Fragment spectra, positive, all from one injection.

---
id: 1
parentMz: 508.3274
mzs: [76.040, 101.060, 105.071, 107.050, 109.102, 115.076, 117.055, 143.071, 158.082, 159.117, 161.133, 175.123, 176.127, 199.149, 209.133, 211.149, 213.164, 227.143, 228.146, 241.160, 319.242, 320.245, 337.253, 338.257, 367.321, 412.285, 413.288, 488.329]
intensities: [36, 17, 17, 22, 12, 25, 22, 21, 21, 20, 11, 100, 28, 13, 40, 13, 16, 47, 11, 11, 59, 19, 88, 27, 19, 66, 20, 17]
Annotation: Likely formula C28H45NO7 ([M+H]+, ion C28H46NO7+). Likely class: Steroids and steroid derivatives. Observed at 8.6 min.
Peak formulas, by exact mass: m/z 76.040 C2H6NO2+; m/z 101.060 C5H9O2+; m/z 105.071 C8H9+; m/z 107.050 C7H7O+; m/z 109.102 C8H13+; m/z 115.076 C6H11O2+; m/z 117.055 C5H9O3+; m/z 158.082 C7H12NO3+; m/z 159.117 C12H15+; m/z 161.133 C12H17+; m/z 199.149 C15H19+; m/z 209.133 C16H17+; m/z 211.149 C16H19+; m/z 213.164 C16H21+; m/z 227.143 C16H19O+; m/z 241.160 C17H21O+; m/z 367.321 C23H43O3+; m/z 412.285 C26H38NO3+ (C2H8O4 lost)

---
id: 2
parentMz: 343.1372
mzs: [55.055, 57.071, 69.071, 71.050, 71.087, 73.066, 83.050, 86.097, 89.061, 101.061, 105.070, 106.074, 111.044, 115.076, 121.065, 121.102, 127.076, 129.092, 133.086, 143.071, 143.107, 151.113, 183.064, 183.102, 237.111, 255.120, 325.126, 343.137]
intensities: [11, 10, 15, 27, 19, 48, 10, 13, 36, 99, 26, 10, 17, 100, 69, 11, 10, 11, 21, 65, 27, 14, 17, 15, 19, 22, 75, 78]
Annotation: Neutral losses: H2O to 325.126. By mass alone: 121.102 C9H13+, 105.070 C8H9+, 101.061 C5H9O2+, 89.061 C4H9O2+, 86.097 C5H12N+, 83.050 C5H7O+, 73.066 C4H9O+, 71.087 C5H11+, 71.050 C4H7O+, 69.071 C5H9+, 57.071 C4H9+, 55.055 C4H7+. Commonly read as 89.061 (polyethylene glycol unit), though other structures fit. Observed at 8.7 min.

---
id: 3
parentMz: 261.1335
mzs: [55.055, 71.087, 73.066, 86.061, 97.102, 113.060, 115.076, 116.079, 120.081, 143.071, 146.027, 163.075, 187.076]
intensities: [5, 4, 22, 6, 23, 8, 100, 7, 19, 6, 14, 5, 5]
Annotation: Neutral losses: C6H10O4 to 115.076. Tentative formulas, best first: C12H21O6+ (score 0.87, explains 78%). The first would be C12H20O6 as [M+H]+. If C12H21O6+: assigned ions: 163.075 C10H11O2+, 115.076 C6H11O2+, 113.060 C6H9O2+, 97.102 C7H13+, 73.066 C4H9O+, 71.087 C5H11+, 55.055 C4H7+. Observed at 8.8 min.

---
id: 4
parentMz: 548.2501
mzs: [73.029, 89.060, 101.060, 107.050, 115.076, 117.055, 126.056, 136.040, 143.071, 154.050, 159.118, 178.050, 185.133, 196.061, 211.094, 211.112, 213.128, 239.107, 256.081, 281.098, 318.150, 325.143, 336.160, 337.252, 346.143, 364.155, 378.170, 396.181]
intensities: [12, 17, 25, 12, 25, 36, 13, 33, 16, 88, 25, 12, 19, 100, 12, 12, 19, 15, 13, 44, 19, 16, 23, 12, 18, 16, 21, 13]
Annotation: Likely formula C28H37NO10 ([M+H]+, ion C28H38NO10+). This scan alone may not settle the call. Observed at 8.8 min.
Peak formulas, by exact mass: m/z 73.029 C3H5O2+; m/z 89.060 C4H9O2+; m/z 101.060 C5H9O2+; m/z 107.050 C7H7O+; m/z 115.076 C6H11O2+; m/z 117.055 C5H9O3+; m/z 126.056 C6H8NO2+; m/z 136.040 C7H6NO2+; m/z 154.050 C7H8NO3+; m/z 159.118 C12H15+; m/z 178.050 C9H8NO3+; m/z 185.133 C14H17+; m/z 196.061 C9H10NO4+; m/z 211.112 C15H15O+; m/z 213.128 C15H17O+; m/z 239.107 C16H15O2+; m/z 256.081 C11H14NO6+; m/z 281.098 C21H13O+; m/z 325.143 C20H21O4+; m/z 336.160 C21H22NO3+; m/z 337.252 C24H33O+; m/z 346.143 C19H22O6+•; m/z 364.155 C19H24O7+•; m/z 378.170 C20H26O7+•; m/z 396.181 C23H26NO5+

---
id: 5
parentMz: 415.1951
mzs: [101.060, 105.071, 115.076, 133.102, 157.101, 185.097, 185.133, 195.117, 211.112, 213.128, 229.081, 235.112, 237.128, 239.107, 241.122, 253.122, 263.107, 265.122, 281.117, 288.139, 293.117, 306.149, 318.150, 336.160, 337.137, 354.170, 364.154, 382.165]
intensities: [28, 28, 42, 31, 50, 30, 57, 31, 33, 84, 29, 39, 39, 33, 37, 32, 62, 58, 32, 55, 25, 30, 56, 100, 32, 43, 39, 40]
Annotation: Reads as calcium adduct ion (CaC18H35N2O4S+). Observed at 8.8 min.

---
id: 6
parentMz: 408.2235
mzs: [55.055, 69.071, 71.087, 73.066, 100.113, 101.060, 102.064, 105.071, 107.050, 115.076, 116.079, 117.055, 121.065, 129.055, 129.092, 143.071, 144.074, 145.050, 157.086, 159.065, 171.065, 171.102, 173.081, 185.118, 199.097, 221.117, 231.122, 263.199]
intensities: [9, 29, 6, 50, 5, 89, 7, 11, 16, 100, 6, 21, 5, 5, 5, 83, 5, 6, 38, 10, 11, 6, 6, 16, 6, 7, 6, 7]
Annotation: Likely formula C18H30O9 ([M+NH4]+, ion C18H34NO9+). Observed at 8.7 min.
Peak formulas, by exact mass: m/z 55.055 C4H7+; m/z 69.071 C5H9+; m/z 71.087 C5H11+; m/z 73.066 C4H9O+; m/z 101.060 C5H9O2+; m/z 105.071 C8H9+; m/z 107.050 C7H7O+; m/z 115.076 C6H11O2+; m/z 117.055 C5H9O3+; m/z 121.065 C8H9O+; m/z 129.055 C6H9O3+; m/z 129.092 C7H13O2+; m/z 145.050 C6H9O4+; m/z 157.086 C8H13O3+; m/z 159.065 C7H11O4+; m/z 171.065 C8H11O4+; m/z 171.102 C9H15O3+; m/z 173.081 C8H13O4+; m/z 185.118 C10H17O3+; m/z 199.097 C10H15O4+; m/z 221.117 C13H17O3+; m/z 231.122 C11H19O5+

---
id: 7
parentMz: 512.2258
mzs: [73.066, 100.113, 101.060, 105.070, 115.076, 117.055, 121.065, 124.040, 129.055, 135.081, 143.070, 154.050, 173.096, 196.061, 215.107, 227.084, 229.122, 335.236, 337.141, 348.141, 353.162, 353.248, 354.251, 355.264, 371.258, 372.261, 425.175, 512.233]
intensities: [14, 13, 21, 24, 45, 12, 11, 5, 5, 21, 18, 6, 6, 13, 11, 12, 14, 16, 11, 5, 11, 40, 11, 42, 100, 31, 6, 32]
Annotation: By mass alone: 135.081 C9H11O+, 117.055 C5H9O3+, 105.070 C8H9+, 101.060 C5H9O2+, 100.113 C6H14N+, 73.066 C4H9O+. Observed at 8.8 min.

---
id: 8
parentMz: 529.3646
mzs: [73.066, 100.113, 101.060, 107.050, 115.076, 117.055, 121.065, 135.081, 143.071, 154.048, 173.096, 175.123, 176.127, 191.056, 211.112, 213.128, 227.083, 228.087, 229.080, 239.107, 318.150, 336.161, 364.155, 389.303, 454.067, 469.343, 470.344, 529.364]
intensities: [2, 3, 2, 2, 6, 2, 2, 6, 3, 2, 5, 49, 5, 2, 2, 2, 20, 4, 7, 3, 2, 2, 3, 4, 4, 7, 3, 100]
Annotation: By mass alone: 101.060 C5H9O2+, 100.113 C6H14N+. Tentative formulas, best first: C31H49N2O5+ (score 0.21, explains 82%). Observed at 8.7 min.

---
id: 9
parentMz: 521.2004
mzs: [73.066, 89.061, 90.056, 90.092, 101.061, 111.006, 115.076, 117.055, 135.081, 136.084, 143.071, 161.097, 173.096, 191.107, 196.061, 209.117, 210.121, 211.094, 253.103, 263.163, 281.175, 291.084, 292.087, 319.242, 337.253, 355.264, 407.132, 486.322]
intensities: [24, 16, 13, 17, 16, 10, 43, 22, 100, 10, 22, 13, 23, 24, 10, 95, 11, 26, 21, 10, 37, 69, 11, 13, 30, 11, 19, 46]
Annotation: By mass alone: 117.055 C5H9O3+, 101.061 C5H9O2+, 90.092 C4H12NO+, 90.056 C3H8NO2+, 89.061 C4H9O2+, 73.066 C4H9O+. Commonly read as 89.061 (polyethylene glycol unit), though other structures fit. Observed at 8.8 min.

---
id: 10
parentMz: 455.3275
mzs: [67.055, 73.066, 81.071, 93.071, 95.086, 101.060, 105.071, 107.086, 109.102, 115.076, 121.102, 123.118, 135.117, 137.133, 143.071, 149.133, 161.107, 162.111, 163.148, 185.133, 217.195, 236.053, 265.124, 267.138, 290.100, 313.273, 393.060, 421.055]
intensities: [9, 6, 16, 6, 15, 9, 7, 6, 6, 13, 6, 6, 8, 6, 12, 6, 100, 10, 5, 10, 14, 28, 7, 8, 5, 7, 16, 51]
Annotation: By mass alone: 163.148 C12H19+, 161.107 C10H13N2+, 149.133 C11H17+, 137.133 C10H17+, 135.117 C10H15+, 123.118 C9H15+, 121.102 C9H13+, 109.102 C8H13+, 107.086 C8H11+, 105.071 C8H9+, 95.086 C7H11+, 93.071 C7H9+, 81.071 C6H9+, 73.066 C4H9O+, 67.055 C5H7+. Observed at 8.6 min.

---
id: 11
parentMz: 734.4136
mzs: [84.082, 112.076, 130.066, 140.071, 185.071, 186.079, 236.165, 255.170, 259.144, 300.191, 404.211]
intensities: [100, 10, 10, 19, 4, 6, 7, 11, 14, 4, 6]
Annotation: By mass alone: 130.066 C9H8N+, 84.082 C5H10N+. Commonly read as 84.082 (lysine or pipecolate immonium), though other structures fit. Observed at 8.6 min.

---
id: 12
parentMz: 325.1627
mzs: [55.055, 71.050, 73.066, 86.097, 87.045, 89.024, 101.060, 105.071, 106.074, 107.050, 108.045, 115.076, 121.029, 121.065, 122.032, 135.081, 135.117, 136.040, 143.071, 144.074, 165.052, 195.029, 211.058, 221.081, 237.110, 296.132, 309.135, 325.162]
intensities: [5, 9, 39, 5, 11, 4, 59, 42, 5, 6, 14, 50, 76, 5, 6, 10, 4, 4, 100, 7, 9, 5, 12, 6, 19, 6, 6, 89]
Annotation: Best ion formula, uncertain: C15H26NaO6+. This ion alone may not settle the call. Observed at 8.6 min.
Peak formulas, by exact mass: m/z 55.055 C4H7+; m/z 71.050 C4H7O+; m/z 73.066 C4H9O+; m/z 87.045 C4H7O2+; m/z 89.024 C3H5O3+; m/z 101.060 C5H9O2+; m/z 105.071 C8H9+; m/z 107.050 C7H7O+; m/z 115.076 C6H11O2+; m/z 121.029 C7H5O2+; m/z 121.065 C8H9O+; m/z 135.081 C9H11O+; m/z 135.117 C10H15+; m/z 165.052 C7H10NaO3+; m/z 211.058 C8H12NaO5+; m/z 237.110 C11H18NaO4+ (C4H8O2 lost); m/z 325.162 C15H26NaO6+ (precursor)

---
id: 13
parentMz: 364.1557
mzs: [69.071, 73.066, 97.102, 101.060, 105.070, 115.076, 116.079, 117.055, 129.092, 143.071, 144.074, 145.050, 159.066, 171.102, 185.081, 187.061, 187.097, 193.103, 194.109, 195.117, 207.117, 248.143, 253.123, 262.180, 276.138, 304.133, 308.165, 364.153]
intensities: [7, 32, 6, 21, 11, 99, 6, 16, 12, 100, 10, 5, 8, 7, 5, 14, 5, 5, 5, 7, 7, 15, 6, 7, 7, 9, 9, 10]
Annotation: Best ion formula, uncertain: C22H22NO4+. This scan alone may not settle the call. Observed at 8.6 min.
Peak formulas, by exact mass: m/z 69.071 C5H9+; m/z 73.066 C4H9O+; m/z 97.102 C7H13+; m/z 101.060 C5H9O2+; m/z 105.070 C8H9+; m/z 115.076 C6H11O2+; m/z 117.055 C5H9O3+; m/z 129.092 C7H13O2+; m/z 145.050 C6H9O4+; m/z 159.066 C7H11O4+; m/z 171.102 C9H15O3+; m/z 185.081 C9H13O4+; m/z 187.097 C9H15O4+; m/z 193.103 C15H13+; m/z 195.117 C15H15+; m/z 207.117 C16H15+; m/z 248.143 C18H18N+; m/z 253.123 C17H17O2+; m/z 276.138 C19H18NO+ (C3H4O3 lost); m/z 304.133 C20H18NO2+ (C2H4O2 lost); m/z 308.165 C20H22NO2+ (C2O2 lost); m/z 364.153 C22H22NO4+ (precursor)

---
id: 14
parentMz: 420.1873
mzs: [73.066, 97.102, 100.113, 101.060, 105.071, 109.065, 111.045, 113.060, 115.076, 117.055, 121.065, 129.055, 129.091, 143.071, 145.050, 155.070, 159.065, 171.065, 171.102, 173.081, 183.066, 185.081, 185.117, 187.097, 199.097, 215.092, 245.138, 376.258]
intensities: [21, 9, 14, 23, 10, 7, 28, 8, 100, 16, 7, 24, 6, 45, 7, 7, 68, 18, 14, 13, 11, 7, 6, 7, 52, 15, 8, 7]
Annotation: Tentative formulas, best first: C18H30NO10+ (score 0.56, explains 100%); C19H34NO5S2+ (score 0.08, explains 100%). If C18H30NO10+: fragment formulas: 245.138 C12H21O5+, 215.092 C10H15O5+, 199.097 C10H15O4+, 187.097 C9H15O4+, 185.117 C10H17O3+, 185.081 C9H13O4+, 183.066 C9H11O4+, 173.081 C8H13O4+, 171.102 C9H15O3+, 171.065 C8H11O4+, 159.065 C7H11O4+, 155.070 C8H11O3+, 145.050 C6H9O4+, 129.091 C7H13O2+, 129.055 C6H9O3+, 121.065 C8H9O+, 117.055 C5H9O3+, 115.076 C6H11O2+, 113.060 C6H9O2+, 111.045 C6H7O2+, 109.065 C7H9O+, 105.071 C8H9+, 101.060 C5H9O2+, 97.102 C7H13+, 73.066 C4H9O+. Observed at 8.8 min.

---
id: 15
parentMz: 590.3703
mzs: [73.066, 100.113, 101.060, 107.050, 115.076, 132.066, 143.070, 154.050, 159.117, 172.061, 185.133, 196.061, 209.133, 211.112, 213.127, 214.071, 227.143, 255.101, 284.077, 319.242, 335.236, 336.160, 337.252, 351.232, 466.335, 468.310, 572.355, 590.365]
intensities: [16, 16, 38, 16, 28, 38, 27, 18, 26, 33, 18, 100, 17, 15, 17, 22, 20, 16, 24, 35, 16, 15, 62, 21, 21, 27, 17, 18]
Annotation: Likely formula C33H51NO8 ([M+H]+, ion C33H52NO8+). Observed at 8.8 min.
Peak formulas, by exact mass: m/z 73.066 C4H9O+; m/z 100.113 C6H14N+; m/z 101.060 C5H9O2+; m/z 107.050 C7H7O+; m/z 115.076 C6H11O2+; m/z 132.066 C5H10NO3+; m/z 154.050 C7H8NO3+; m/z 159.117 C12H15+; m/z 172.061 C7H10NO4+; m/z 185.133 C14H17+; m/z 196.061 C9H10NO4+; m/z 209.133 C16H17+; m/z 211.112 C15H15O+; m/z 213.127 C15H17O+; m/z 214.071 C9H12NO5+; m/z 227.143 C16H19O+; m/z 255.101 C16H15O3+; m/z 284.077 C12H14NO7+; m/z 319.242 C24H31+; m/z 335.236 C24H31O+; m/z 336.160 C18H24O6+•; m/z 337.252 C24H33O+; m/z 351.232 C24H31O2+; m/z 466.335 C30H44NO3+; m/z 590.365 C33H52NO8+ (precursor)

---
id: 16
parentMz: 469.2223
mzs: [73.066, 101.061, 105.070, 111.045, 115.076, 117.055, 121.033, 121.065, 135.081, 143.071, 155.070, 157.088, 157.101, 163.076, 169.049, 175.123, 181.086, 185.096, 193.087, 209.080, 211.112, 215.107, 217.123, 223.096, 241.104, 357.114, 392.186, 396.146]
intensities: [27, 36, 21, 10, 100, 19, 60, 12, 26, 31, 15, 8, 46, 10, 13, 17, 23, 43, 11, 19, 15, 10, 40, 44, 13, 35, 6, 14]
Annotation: By mass alone: 157.101 C12H13+, 117.055 C5H9O3+, 105.070 C8H9+, 101.061 C5H9O2+, 73.066 C4H9O+. Observed at 8.6 min.

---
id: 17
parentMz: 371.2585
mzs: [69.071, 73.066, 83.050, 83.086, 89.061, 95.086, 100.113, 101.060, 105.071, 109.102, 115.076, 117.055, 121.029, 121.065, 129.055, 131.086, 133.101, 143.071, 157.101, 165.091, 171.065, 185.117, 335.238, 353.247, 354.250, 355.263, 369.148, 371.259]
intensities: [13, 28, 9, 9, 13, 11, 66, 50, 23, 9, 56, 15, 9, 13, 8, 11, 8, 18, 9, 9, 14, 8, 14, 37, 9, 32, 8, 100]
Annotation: Composition C24H35O3+; not identified further. Observed at 8.7 min.
Peak formulas, by exact mass: m/z 69.071 C5H9+; m/z 73.066 C4H9O+; m/z 83.050 C5H7O+; m/z 83.086 C6H11+; m/z 95.086 C7H11+; m/z 101.060 C5H9O2+; m/z 105.071 C8H9+; m/z 109.102 C8H13+; m/z 115.076 C6H11O2+; m/z 117.055 C5H9O3+; m/z 121.029 C7H5O2+; m/z 121.065 C8H9O+; m/z 129.055 C6H9O3+; m/z 131.086 C10H11+; m/z 133.101 C10H13+; m/z 157.101 C12H13+; m/z 165.091 C10H13O2+; m/z 185.117 C10H17O3+; m/z 335.238 C24H31O+ (2 H2O lost); m/z 353.247 C24H33O2+ (H2O lost); m/z 371.259 C24H35O3+ (precursor)

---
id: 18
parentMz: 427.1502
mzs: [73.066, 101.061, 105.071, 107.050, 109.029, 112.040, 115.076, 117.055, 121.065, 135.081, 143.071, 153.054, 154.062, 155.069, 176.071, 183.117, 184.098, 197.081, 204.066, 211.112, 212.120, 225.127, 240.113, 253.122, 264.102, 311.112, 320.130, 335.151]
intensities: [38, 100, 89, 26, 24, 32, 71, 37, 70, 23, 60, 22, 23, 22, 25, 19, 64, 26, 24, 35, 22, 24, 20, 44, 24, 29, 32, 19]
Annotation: By mass alone: 117.055 C5H9O3+, 112.040 C5H6NO2+, 105.071 C8H9+, 101.061 C5H9O2+, 73.066 C4H9O+. Tentative formulas, best first: C22H23N2O7+ (score 0.20, explains 100%). Observed at 8.7 min.

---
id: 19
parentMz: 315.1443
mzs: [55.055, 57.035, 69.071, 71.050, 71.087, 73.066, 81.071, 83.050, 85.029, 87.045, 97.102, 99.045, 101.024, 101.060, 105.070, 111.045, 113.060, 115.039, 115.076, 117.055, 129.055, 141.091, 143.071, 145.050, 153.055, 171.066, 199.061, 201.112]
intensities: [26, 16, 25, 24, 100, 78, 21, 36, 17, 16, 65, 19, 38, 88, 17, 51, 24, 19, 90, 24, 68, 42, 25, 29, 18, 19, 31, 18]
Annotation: By mass alone: 117.055 C5H9O3+, 115.039 C5H7O3+, 105.070 C8H9+, 101.060 C5H9O2+, 101.024 C4H5O3+, 99.045 C5H7O2+, 97.102 C7H13+, 87.045 C4H7O2+, 85.029 C4H5O2+, 83.050 C5H7O+, 81.071 C6H9+, 73.066 C4H9O+, 71.087 C5H11+, 71.050 C4H7O+, 69.071 C5H9+, 57.035 C3H5O+, 55.055 C4H7+. Observed at 8.7 min.

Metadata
Organism: Fusarium fujikuroi
Mass spectrometer: Q Exactive
Medium: high-nitrogen ICI medium (60 mM NH4NO3)
Material: culture extract
Treatment: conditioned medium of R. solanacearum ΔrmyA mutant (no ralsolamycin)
Project: Fusarium
